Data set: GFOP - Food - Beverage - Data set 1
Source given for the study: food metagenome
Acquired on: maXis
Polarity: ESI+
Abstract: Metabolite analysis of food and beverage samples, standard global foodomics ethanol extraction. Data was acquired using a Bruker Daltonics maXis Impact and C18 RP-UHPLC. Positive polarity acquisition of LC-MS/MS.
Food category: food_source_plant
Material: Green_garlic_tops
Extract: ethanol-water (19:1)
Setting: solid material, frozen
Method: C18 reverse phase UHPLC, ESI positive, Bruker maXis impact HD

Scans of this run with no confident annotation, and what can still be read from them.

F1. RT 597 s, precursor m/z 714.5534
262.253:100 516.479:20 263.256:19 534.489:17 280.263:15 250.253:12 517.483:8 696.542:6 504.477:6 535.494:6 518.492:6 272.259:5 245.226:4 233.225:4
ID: A weak lead: HexCer 34:2;O3, C40H75NO9, [M+H]+. Confidence 0.53.
Assigned peaks: m/z 696.542 C40H74NO8+ (loss of H2O) | m/z 534.489 C34H64NO3+ (loss of C6H12O6) | m/z 518.492 C34H64NO2+ (loss of C6H12O7) | m/z 516.479 C34H62NO2+ (loss of C6H14O7) | m/z 504.477 C33H62NO2+ | m/z 280.263 C18H34NO+ | m/z 272.259 C16H34NO2+ | m/z 262.253 C18H32N+ | m/z 250.253 C17H32N+ | m/z 245.226 C18H29+ | m/z 233.225 C17H29+

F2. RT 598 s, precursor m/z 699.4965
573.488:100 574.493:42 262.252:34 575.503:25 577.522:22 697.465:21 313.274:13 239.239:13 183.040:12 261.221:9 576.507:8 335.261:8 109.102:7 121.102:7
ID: [M+H]+ of C39H71O8P; probably CCC=CCC=CCC=CCCCCCCCC(=O)OC(COC(=O)CCCCCCCCCCCCCCC)COP(=O)(O)OCC or a near isomer. Likely class: Glycerophospholipids. Confidence 0.88.
Assigned peaks: m/z 577.522 C37H69O4+ (loss of C2H3O4P) | m/z 575.503 C37H67O4+ (loss of C2H5O4P) | m/z 573.488 C37H65O4+ (loss of C2H7O4P) | m/z 335.261 C21H35O3+ | m/z 313.274 C19H37O3+ | m/z 261.221 C18H29O+ | m/z 239.239 C16H31O+ | m/z 183.040 C5H12O5P+ | m/z 121.102 C9H13+ | m/z 109.102 C8H13+
Ranked candidates for C39H71O8P [M+H]+: CCC=CCC=CCC=CCCCCCCCC(=O)OC(COC(=O)CCCCCCCCCCCCCCC)COP(=O)(O)OCC 31% | something else 69%

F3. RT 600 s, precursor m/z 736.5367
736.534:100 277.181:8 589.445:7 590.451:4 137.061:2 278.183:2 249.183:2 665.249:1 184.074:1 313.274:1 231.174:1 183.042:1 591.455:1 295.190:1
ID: A weak lead: HexCer 34:2;O3, C40H75NO9, [M+Na]+. Another ion of the same compound would help confirm this. Confidence 0.84.
Assigned peaks: m/z 736.534 C40H75NNaO9+ (precursor) | m/z 589.445 C34H62NaO6+ (loss of C6H13NO3) | m/z 313.274 C19H37O3+ | m/z 231.174 C16H23O+ | m/z 137.061 C8H9O2+

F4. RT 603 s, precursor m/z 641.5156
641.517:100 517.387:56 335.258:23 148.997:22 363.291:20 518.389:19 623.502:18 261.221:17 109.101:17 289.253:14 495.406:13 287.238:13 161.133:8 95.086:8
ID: Tentative composition C41H69O5+.
Assigned peaks: m/z 641.517 C41H69O5+ (precursor) | m/z 623.502 C41H67O4+ (loss of H2O) | m/z 517.387 C32H53O5+ (loss of C9H16) | m/z 495.406 C30H55O5+ (loss of C11H14) | m/z 363.291 C23H39O3+ | m/z 335.258 C21H35O3+ | m/z 289.253 C20H33O+ | m/z 287.238 C20H31O+ | m/z 261.221 C18H29O+ | m/z 161.133 C12H17+ | m/z 109.101 C8H13+ | m/z 95.086 C7H11+

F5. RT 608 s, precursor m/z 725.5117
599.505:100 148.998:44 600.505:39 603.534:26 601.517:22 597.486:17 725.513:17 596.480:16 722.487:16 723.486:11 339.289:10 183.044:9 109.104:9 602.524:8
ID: C41H74O8P+; most likely C41H73O8P as [M+H]+. No structure assigned. Confidence 0.85.
Assigned peaks: m/z 725.513 C41H74O8P+ (precursor) | m/z 603.534 C39H71O4+ (loss of C2H3O4P) | m/z 601.517 C39H69O4+ (loss of C2H5O4P) | m/z 599.505 C39H67O4+ (loss of C2H7O4P) | m/z 339.289 C21H39O3+ | m/z 183.044 C12H7O2+ | m/z 148.998 C4H6O4P+
Ranked candidates for C41H73O8P [M+H]+: CCCCCC=CCC=CCCCCCCCC(=O)OCC(COP(=O)(O)OCC)OC(=O)CCCCCCCC=CCC=CCCCCC 30% | CCC=CCC=CCC=CCCCCCCCCCC(=O)OC(COC(=O)CCCCCCCC=CCCCCCC)COP(=O)(O)OCC 7% | CCCCC=CCC=CCCCCCCCC(=O)OCC(COP(=O)(O)OCC)OC(=O)CCCCCCCC=CCC=CCCCCCC 3% | something else 60%

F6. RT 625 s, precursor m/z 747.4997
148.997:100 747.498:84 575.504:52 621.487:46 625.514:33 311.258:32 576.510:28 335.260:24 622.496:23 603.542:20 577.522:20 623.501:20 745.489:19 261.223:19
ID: Tentative composition C41H73NaO8P+. Another ion of the same compound would help confirm this. Confidence 0.57.
Assigned peaks: m/z 747.498 C41H73NaO8P+ (precursor) | m/z 625.514 C39H70NaO4+ (loss of C2H3O4P) | m/z 623.501 C39H68NaO4+ (loss of C2H5O4P) | m/z 577.522 C37H69O4+ (loss of C4H4NaO4P) | m/z 335.260 C21H35O3+ | m/z 261.223 C18H29O+ | m/z 148.997 C2H7NaO4P+

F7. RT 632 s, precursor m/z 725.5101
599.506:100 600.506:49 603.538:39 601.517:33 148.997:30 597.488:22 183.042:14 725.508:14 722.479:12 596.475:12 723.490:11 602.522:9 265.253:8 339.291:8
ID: C41H74O8P+; most likely C41H73O8P as [M+H]+. No structure assigned. Confidence 0.89.
Assigned peaks: m/z 725.508 C41H74O8P+ (precursor) | m/z 603.538 C39H71O4+ (loss of C2H3O4P) | m/z 601.517 C39H69O4+ (loss of C2H5O4P) | m/z 599.506 C39H67O4+ (loss of C2H7O4P) | m/z 339.291 C21H39O3+ | m/z 265.253 C18H33O+
Ranked candidates for C41H73O8P [M+H]+: CCCCCC=CCC=CCCCCCCCC(=O)OCC(COP(=O)(O)OCC)OC(=O)CCCCCCCC=CCC=CCCCCC 30% | CCC=CCC=CCC=CCCCCCCCCCC(=O)OC(COC(=O)CCCCCCCC=CCCCCCC)COP(=O)(O)OCC 9% | something else 61%

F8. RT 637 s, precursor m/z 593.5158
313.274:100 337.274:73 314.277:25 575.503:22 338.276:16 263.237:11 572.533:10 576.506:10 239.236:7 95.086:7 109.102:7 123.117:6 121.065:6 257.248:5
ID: Tentative composition C37H69O5+.
Assigned peaks: m/z 575.503 C37H67O4+ (loss of H2O) | m/z 337.274 C21H37O3+ | m/z 313.274 C19H37O3+ | m/z 263.237 C18H31O+ | m/z 257.248 C16H33O2+ | m/z 239.236 C16H31O+ | m/z 123.117 C9H15+ | m/z 121.065 C8H9O+ | m/z 109.102 C8H13+ | m/z 95.086 C7H11+

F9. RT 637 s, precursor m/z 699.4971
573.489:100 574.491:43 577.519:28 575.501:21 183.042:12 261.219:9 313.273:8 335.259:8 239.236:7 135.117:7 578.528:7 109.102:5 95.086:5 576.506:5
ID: [M+H]+ of C39H71O8P; probably CCC=CCC=CCC=CCCCCCCCC(=O)OC(COC(=O)CCCCCCCCCCCCCCC)COP(=O)(O)OCC or a near isomer. Likely class: Glycerophospholipids. Confidence 0.89.
Assigned peaks: m/z 577.519 C37H69O4+ (loss of C2H3O4P) | m/z 575.501 C37H67O4+ (loss of C2H5O4P) | m/z 573.489 C37H65O4+ (loss of C2H7O4P) | m/z 335.259 C21H35O3+ | m/z 313.273 C19H37O3+ | m/z 261.219 C18H29O+ | m/z 239.236 C16H31O+ | m/z 135.117 C10H15+ | m/z 109.102 C8H13+ | m/z 95.086 C7H11+
Ranked candidates for C39H71O8P [M+H]+: CCC=CCC=CCC=CCCCCCCCC(=O)OC(COC(=O)CCCCCCCCCCCCCCC)COP(=O)(O)OCC 31% | something else 69%

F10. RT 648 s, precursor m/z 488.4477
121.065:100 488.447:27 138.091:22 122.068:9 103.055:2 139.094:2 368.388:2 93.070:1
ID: [M+H]+ of C32H57NO2; a weak lead is N-Tetracosanoyltyramine, CCCCCCCCCCCCCCCCCCCCCCCC(=O)NCCc1ccc(O)cc1 or something close to it. Likely class: Phenols. Confidence 0.68.
Assigned peaks: m/z 488.447 C32H58NO2+ (precursor) | m/z 138.091 C8H12NO+ | m/z 121.065 C8H9O+
Ranked candidates for C32H57NO2 [M+H]+: N-Tetracosanoyltyramine, CCCCCCCCCCCCCCCCCCCCCCCC(=O)NCCc1ccc(O)cc1 68% | something else 32%

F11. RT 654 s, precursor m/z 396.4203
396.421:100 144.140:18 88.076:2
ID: The ion is C26H54NO+. This scan alone may not settle the call.

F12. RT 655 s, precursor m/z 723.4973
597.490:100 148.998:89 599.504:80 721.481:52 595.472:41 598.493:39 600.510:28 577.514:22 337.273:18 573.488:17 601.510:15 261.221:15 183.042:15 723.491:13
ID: Formula candidates: C41H72O8P+, score 0.24.

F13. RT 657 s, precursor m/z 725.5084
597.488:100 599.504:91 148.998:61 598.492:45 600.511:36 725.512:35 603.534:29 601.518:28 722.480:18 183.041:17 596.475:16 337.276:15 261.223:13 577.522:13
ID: C41H74O8P+; most likely C41H73O8P as [M+H]+. No structure assigned. Confidence 0.84.
Assigned peaks: m/z 725.512 C41H74O8P+ (precursor) | m/z 603.534 C39H71O4+ (loss of C2H3O4P) | m/z 601.518 C39H69O4+ (loss of C2H5O4P) | m/z 599.504 C39H67O4+ (loss of C2H7O4P) | m/z 577.522 C37H69O4+ (loss of C4H5O4P) | m/z 337.276 C21H37O3+ | m/z 261.223 C18H29O+ | m/z 183.041 C5H12O5P+ | m/z 148.998 C4H6O4P+
Ranked candidates for C41H73O8P [M+H]+: CCCCCC=CCC=CCCCCCCCC(=O)OCC(COP(=O)(O)OCC)OC(=O)CCCCCCCC=CCC=CCCCCC 30% | CCC=CCC=CCC=CCCCCCCCCCC(=O)OC(COC(=O)CCCCCCCC=CCCCCCC)COP(=O)(O)OCC 7% | CCCCC=CCC=CCCCCCCCC(=O)OCC(COP(=O)(O)OCC)OC(=O)CCCCCCCC=CCC=CCCCCCC 3% | something else 60%

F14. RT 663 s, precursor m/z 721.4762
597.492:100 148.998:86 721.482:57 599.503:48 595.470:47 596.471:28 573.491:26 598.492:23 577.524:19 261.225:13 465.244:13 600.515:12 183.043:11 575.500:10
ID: The ion is C39H71NaO8P+. Confidence 0.93.
Assigned peaks: m/z 721.482 C39H71NaO8P+ (precursor) | m/z 599.503 C37H68NaO4+ (loss of C2H3O4P) | m/z 577.524 C37H69O4+ (loss of C2H2NaO4P) | m/z 573.491 C37H65O4+ (loss of C2H6NaO4P)

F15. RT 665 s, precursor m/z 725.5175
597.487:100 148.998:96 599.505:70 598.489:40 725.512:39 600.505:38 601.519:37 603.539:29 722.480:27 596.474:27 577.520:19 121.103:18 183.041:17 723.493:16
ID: Tentative composition C41H74O8P+. This scan alone may not settle the call. Confidence 0.62.
Assigned peaks: m/z 725.512 C41H74O8P+ (precursor) | m/z 603.539 C39H71O4+ (loss of C2H3O4P) | m/z 601.519 C39H69O4+ (loss of C2H5O4P) | m/z 599.505 C39H67O4+ (loss of C2H7O4P) | m/z 577.520 C37H69O4+ (loss of C4H5O4P) | m/z 183.041 C5H12O5P+ | m/z 148.998 C4H6O4P+
Ranked candidates for C41H73O8P [M+H]+: CCCCCC=CCC=CCCCCCCCC(=O)OCC(COP(=O)(O)OCC)OC(=O)CCCCCCCC=CCC=CCCCCC 25% | CCC=CCC=CCC=CCCCCCCCCCC(=O)OC(COC(=O)CCCCCCCC=CCCCCCC)COP(=O)(O)OCC 5% | something else 70%

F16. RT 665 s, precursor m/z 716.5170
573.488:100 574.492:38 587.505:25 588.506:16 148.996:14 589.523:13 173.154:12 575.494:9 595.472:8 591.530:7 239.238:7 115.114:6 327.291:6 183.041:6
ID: Likely the lipid PE 34:2 (C39H74NO8P, [M+H]+). Confidence 0.74.
Assigned peaks: m/z 595.472 C32H68O7P+ (loss of C7H7NO) | m/z 589.523 C38H69O4+ (loss of CH6NO4P) | m/z 588.506 C34H71NO4P+ (loss of C5H4O4) | m/z 587.505 C38H67O4+ (loss of CH8NO4P) | m/z 573.488 C37H65O4+ (loss of C2H10NO4P) | m/z 239.238 C16H31O+ | m/z 183.041 C5H12O5P+ | m/z 173.154 C10H21O2+

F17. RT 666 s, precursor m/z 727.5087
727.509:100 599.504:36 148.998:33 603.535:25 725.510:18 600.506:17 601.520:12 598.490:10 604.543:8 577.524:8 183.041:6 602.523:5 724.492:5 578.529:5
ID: Not annotated.

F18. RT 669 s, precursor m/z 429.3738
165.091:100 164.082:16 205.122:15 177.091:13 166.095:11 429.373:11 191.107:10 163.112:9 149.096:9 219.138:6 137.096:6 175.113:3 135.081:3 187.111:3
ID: C29H49O2+; most likely C29H48O2 as [M+H]+. No structure assigned. Likely class: Prenol lipids. Confidence 0.74.
Assigned peaks: m/z 429.373 C29H49O2+ (precursor) | m/z 219.138 C14H19O2+ | m/z 205.122 C13H17O2+ | m/z 191.107 C12H15O2+ | m/z 177.091 C11H13O2+ | m/z 165.091 C10H13O2+ | m/z 163.112 C11H15O+ | m/z 149.096 C10H13O+ | m/z 137.096 C9H13O+
Ranked candidates for C29H48O2 [M+H]+: C=C(C)CCCC(C)CCCC(C)CCCC1(C)CCc2c(C)c(O)c(C)c(C)c2O1 30% | C=C(C)C(CCC(C)CCCC(C)C)CCC1(C)CCc2c(C)c(O)c(C)c(C)c2O1 3% | something else 67%

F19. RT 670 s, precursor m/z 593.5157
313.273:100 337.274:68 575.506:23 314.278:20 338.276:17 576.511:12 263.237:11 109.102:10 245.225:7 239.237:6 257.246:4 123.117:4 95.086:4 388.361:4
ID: Tentative composition C37H69O5+.
Assigned peaks: m/z 575.506 C37H67O4+ (loss of H2O) | m/z 337.274 C21H37O3+ | m/z 313.273 C19H37O3+ | m/z 263.237 C18H31O+ | m/z 257.246 C16H33O2+ | m/z 245.225 C18H29+ | m/z 239.237 C16H31O+ | m/z 123.117 C9H15+ | m/z 109.102 C8H13+

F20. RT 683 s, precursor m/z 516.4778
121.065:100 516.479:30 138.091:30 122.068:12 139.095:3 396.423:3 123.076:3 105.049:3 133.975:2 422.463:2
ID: [M+H]+ of C34H61NO2; a weak lead is N-[2-(4-hydroxyphenyl)ethyl]hexacosanamide, CCCCCCCCCCCCCCCCCCCCCCCCCC(=O)NCCc1ccc(O)cc1 or something close to it. Likely class: Phenols. Confidence 0.57.
Assigned peaks: m/z 516.479 C34H62NO2+ (precursor) | m/z 138.091 C8H12NO+ | m/z 121.065 C8H9O+
Ranked candidates for C34H61NO2 [M+H]+: N-[2-(4-hydroxyphenyl)ethyl]hexacosanamide, CCCCCCCCCCCCCCCCCCCCCCCCCC(=O)NCCc1ccc(O)cc1 57% | something else 43%

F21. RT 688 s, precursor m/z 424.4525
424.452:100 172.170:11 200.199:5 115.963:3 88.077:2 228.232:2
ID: [M+H]+ of C28H57NO; a weak lead is N-octadecyldecanamide, CCCCCCCCCCCCCCCCCCNC(=O)CCCCCCCCC or something close to it. Confidence 0.51.
Assigned peaks: m/z 424.452 C28H58NO+ (precursor) | m/z 228.232 C14H30NO+ (loss of C14H28) | m/z 200.199 C12H26NO+ | m/z 172.170 C10H22NO+
Ranked candidates for C28H57NO [M+H]+: N-octadecyldecanamide, CCCCCCCCCCCCCCCCCCNC(=O)CCCCCCCCC 38% | N-hexadecyldodecanamide, CCCCCCCCCCCCCCCCNC(=O)CCCCCCCCCCC 15% | N-tetradecyltetradecanamide, CCCCCCCCCCCCCCNC(=O)CCCCCCCCCCCCC 13% | 7,7-dimethyl-N-octadecyloctanamide, CCCCCCCCCCCCCCCCCCNC(=O)CCCCCC(C)(C)C 5% | something else 29%

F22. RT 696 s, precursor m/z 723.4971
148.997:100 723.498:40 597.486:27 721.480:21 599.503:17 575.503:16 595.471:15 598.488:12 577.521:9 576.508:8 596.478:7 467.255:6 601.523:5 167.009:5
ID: [M+Na]+ of C39H73O8P; a weak lead is CCCCCC=CCC=CCCCCCCCC(=O)OCC(COP(=O)(O)OCC)OC(=O)CCCCCCCCCCCCCCC or something close to it. Likely class: Glycerophospholipids. Confidence 0.52.
Assigned peaks: m/z 723.498 C39H73NaO8P+ (precursor) | m/z 599.503 C37H68NaO4+ (loss of C2H5O4P) | m/z 148.997 C2H7NaO4P+
Ranked candidates for C39H73O8P [M+Na]+: 1-palmitoyl-2-linoleoyl-glycero-3-phosphoethanol, CCCCCC=CCC=CCCCCCCCC(=O)OC(COC(=O)CCCCCCCCCCCCCCC)COP(=O)(O)OCC 30% | CCCCCC=CCC=CCCCCCCCC(=O)OCC(COP(=O)(O)OCC)OC(=O)CCCCCCCCCCCCCCC 20% | CCCCCC=CCC=CCCCCCCCC(=O)OC(COC(=O)C(C)CCCCCCCCCCCCC)COP(=O)(O)OCC 4% | something else 46%

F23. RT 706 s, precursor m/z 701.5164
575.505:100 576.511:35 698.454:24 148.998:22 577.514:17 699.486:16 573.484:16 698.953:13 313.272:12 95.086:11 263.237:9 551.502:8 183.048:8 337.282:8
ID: [M+H]+ of C39H73O8P; a weak lead is 1-palmitoyl-2-linoleoyl-glycero-3-phosphoethanol, CCCCCC=CCC=CCCCCCCCC(=O)OC(COC(=O)CCCCCCCCCCCCCCC)COP(=O)(O)OCC or something close to it. Likely class: Glycerophospholipids. Confidence 0.57.
Assigned peaks: m/z 575.505 C37H67O4+ (loss of C2H7O4P) | m/z 551.502 C35H67O4+ (loss of C4H7O4P) | m/z 337.282 C18H42O3P+ | m/z 313.272 C19H37O3+ | m/z 263.237 C18H31O+ | m/z 148.998 C4H6O4P+ | m/z 95.086 C7H11+
Ranked candidates for C39H73O8P [M+H]+: 1-palmitoyl-2-linoleoyl-glycero-3-phosphoethanol, CCCCCC=CCC=CCCCCCCCC(=O)OC(COC(=O)CCCCCCCCCCCCCCC)COP(=O)(O)OCC 57% | CCCCCC=CCC=CCCCCCCCC(=O)OCC(COP(=O)(O)OCC)OC(=O)CCCCCCCCCCCCCCC 11% | CCCCCC=CCC=CCCCCCCCC(=O)OC(COC(=O)C(C)CCCCCCCCCCCCC)COP(=O)(O)OCC 4% | something else 28%

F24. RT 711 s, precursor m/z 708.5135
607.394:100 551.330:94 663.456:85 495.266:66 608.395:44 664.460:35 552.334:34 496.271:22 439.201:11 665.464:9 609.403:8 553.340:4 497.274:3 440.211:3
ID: Precursor loses C2H7N to 663.456. Formula candidates: C37H75NO9P+, score 0.22.

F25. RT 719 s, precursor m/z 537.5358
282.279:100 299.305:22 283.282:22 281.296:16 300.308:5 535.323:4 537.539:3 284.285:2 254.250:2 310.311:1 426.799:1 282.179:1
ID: [M+H]+ of C34H68N2O2; a weak lead is N-[2-(hexadecanoylamino)ethyl]hexadecanamide, CCCCCCCCCCCCCCCC(=O)NCCNC(=O)CCCCCCCCCCCCCCC or something close to it. Confidence 0.68.
Assigned peaks: m/z 537.539 C34H69N2O2+ (precursor) | m/z 299.305 C18H39N2O+ | m/z 282.279 C18H36NO+ | m/z 281.296 C18H37N2+
Ranked candidates for C34H68N2O2 [M+H]+: N-[2-(hexadecanoylamino)ethyl]hexadecanamide, CCCCCCCCCCCCCCCC(=O)NCCNC(=O)CCCCCCCCCCCCCCC 68% | something else 32%

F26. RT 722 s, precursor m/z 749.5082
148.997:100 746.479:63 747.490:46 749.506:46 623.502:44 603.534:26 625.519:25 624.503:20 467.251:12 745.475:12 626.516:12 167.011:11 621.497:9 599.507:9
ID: C41H75NaO8P+; most likely C41H75O8P as [M+Na]+. No structure assigned. Likely class: Glycerophospholipids. Confidence 0.94.
Assigned peaks: m/z 749.506 C41H75NaO8P+ (precursor) | m/z 625.519 C39H70NaO4+ (loss of C2H5O4P) | m/z 148.997 C2H7NaO4P+
Ranked candidates for C41H75O8P [M+Na]+: CCCCCC=CCC=CCCCCCCCC(=O)OC(COC(=O)CCCCCCCC=CCCCCCCCC)COP(=O)(O)OCC 30% | CCC=CCC=CCC=CCCCCCCCCCC(=O)OC(COC(=O)CCCCCCCCCCCCCCC)COP(=O)(O)OCC 8% | CCCC=CCC=CCCCCCCCC(=O)OC(COC(=O)CCCCCCCCCC=CCCCCCCCC)COP(=O)(O)OCC 4% | something else 58%

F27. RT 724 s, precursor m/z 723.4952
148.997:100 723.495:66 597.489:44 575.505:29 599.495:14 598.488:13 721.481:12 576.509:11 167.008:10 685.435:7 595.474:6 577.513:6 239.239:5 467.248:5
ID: [M+Na]+ of C39H73O8P; a weak lead is CCCCCC=CCC=CCCCCCCCC(=O)OCC(COP(=O)(O)OCC)OC(=O)CCCCCCCCCCCCCCC or something close to it. Likely class: Glycerophospholipids. Confidence 0.53.
Assigned peaks: m/z 723.495 C39H73NaO8P+ (precursor) | m/z 467.248 C23H41NaO6P+ | m/z 239.239 C16H31O+ | m/z 148.997 C2H7NaO4P+
Ranked candidates for C39H73O8P [M+Na]+: 1-palmitoyl-2-linoleoyl-glycero-3-phosphoethanol, CCCCCC=CCC=CCCCCCCCC(=O)OC(COC(=O)CCCCCCCCCCCCCCC)COP(=O)(O)OCC 30% | CCCCCC=CCC=CCCCCCCCC(=O)OCC(COP(=O)(O)OCC)OC(=O)CCCCCCCCCCCCCCC 20% | CCCCCC=CCC=CCCCCCCCC(=O)OC(COC(=O)C(C)CCCCCCCCCCCCC)COP(=O)(O)OCC 4% | something else 46%

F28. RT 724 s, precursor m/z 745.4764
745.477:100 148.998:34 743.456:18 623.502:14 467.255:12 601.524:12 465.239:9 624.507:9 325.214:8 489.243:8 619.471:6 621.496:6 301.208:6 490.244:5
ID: Formula candidates: C43H70O8P+, score 0.19.

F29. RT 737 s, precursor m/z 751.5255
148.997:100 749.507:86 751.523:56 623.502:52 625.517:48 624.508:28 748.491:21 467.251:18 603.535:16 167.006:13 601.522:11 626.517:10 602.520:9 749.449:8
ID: C41H77NaO8P+; most likely C41H77O8P as [M+Na]+. No structure assigned. Likely class: Glycerophospholipids. Confidence 0.97.
Assigned peaks: m/z 751.523 C41H77NaO8P+ (precursor) | m/z 467.251 C23H41NaO6P+ | m/z 148.997 C2H7NaO4P+
Ranked candidates for C41H77O8P [M+Na]+: CCCCCCCCC=CCCCCCCCC(=O)OCC(COP(=O)(O)OCC)OC(=O)CCCCCCCC=CCCCCCCCC 30% | CCCCCCCCC=CCCCCCCCC(=O)OCC(COP(=O)(OC)OC)OC(=O)CCCCCCCC=CCCCCCCCC 7% | something else 63%
